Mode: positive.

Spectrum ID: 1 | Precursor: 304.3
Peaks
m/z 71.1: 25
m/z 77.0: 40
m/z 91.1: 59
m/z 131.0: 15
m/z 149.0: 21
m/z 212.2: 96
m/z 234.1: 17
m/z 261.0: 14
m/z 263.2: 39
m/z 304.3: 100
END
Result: Tentatively Benzododecinium, CCCCCCCCCCCC[N+](C)(C)Cc1ccccc1 or a related isomer (C21H38N, [M]+). Retention time: 1221 s.

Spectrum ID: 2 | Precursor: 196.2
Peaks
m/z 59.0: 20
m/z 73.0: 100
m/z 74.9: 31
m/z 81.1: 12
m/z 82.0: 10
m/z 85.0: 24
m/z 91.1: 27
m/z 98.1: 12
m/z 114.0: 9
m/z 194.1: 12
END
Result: Reads as metal adduct ion. This scan alone may not settle the call. Confidence 0.83. Retention time: 1340 s.

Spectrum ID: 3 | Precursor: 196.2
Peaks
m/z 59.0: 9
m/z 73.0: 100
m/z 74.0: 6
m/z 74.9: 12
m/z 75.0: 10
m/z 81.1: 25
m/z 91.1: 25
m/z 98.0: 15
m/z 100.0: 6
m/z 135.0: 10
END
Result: Reads as metal adduct ion. Confidence 0.85. Retention time: 1342 s.

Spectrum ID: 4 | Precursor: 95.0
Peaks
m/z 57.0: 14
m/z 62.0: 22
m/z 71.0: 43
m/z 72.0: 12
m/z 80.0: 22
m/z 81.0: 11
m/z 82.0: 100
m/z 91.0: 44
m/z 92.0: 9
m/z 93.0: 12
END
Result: Ion formula probably C6H7O+. This spectrum alone may not be enough to confirm it. Retention time: 1164 s.

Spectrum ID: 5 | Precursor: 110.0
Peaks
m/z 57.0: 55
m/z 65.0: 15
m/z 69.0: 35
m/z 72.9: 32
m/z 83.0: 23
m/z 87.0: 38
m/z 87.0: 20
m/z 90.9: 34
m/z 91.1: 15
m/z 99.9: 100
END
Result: Reads as inorganic or metal-containing ion. This scan alone may not settle the call. Confidence 0.78. Retention time: 1183 s.

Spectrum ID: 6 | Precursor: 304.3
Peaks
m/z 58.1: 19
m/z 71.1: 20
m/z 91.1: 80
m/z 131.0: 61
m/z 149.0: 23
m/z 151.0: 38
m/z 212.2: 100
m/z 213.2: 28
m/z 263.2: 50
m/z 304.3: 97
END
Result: Ion formula probably C21H38N+. Retention time: 1217 s.

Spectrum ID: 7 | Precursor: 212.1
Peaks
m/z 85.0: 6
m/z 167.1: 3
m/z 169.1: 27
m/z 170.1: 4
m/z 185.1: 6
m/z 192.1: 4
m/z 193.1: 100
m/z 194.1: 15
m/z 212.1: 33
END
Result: Probably not a sample metabolite as such: calcium adduct ion, CaC9H18NO2+. Confidence 0.65. Retention time: 1200 s.

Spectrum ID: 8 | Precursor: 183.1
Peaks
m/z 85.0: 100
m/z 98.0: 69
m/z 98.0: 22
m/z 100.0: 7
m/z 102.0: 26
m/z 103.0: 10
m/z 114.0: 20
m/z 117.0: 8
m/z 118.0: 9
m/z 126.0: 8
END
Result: Reads as inorganic or metal-containing ion. Confidence 0.80. Retention time: 1273 s.

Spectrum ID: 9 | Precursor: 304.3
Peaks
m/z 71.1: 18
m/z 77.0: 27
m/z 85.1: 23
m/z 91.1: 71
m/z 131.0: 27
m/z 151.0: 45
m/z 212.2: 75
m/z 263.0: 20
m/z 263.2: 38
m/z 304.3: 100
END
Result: Tentatively Benzododecinium, CCCCCCCCCCCC[N+](C)(C)Cc1ccccc1 or a related isomer (C21H38N, [M]+). Retention time: 1215 s.

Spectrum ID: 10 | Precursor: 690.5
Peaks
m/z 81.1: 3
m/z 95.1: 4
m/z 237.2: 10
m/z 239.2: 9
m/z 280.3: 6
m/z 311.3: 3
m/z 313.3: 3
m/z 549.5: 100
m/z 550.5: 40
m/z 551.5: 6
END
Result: C37H73NO8P+; most likely C37H72NO8P as [M+H]+. No structure assigned. Likely class: Glycerophospholipids. Confidence 0.96. Retention time: 1239 s.

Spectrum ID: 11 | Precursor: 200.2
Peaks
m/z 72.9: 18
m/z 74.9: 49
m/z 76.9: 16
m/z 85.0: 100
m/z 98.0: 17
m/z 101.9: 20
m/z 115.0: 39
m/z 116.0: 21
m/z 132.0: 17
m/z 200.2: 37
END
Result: Ion formula probably C12H26NO+. Retention time: 1362 s.

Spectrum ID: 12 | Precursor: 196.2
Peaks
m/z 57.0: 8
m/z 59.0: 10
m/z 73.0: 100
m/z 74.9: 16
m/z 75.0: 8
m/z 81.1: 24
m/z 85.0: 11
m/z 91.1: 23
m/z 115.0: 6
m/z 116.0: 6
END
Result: Reads as metal adduct ion. Confidence 0.82. Retention time: 1345 s.

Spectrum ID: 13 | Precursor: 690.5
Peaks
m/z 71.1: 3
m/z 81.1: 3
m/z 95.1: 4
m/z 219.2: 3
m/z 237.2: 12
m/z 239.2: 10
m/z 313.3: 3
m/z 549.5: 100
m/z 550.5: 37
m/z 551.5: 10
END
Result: C37H73NO8P+; most likely C37H72NO8P as [M+H]+. No structure assigned. Likely class: Glycerophospholipids. Confidence 0.97. Retention time: 1158 s.

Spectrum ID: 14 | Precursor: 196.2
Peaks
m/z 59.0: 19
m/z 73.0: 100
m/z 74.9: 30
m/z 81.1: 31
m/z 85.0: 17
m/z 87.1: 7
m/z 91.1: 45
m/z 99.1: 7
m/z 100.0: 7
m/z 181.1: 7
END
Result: Reads as metal adduct ion. Confidence 0.82. Retention time: 1344 s.

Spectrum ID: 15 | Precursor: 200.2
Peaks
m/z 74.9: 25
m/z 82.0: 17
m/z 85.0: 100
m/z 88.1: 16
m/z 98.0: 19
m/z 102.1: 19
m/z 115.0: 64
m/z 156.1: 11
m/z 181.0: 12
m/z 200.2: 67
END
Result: Composition C12H26NO+; not identified further. This scan alone may not settle the call. Retention time: 1364 s.

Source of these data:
Mass spectrometer: maXis
This injection: run type: blank
Study: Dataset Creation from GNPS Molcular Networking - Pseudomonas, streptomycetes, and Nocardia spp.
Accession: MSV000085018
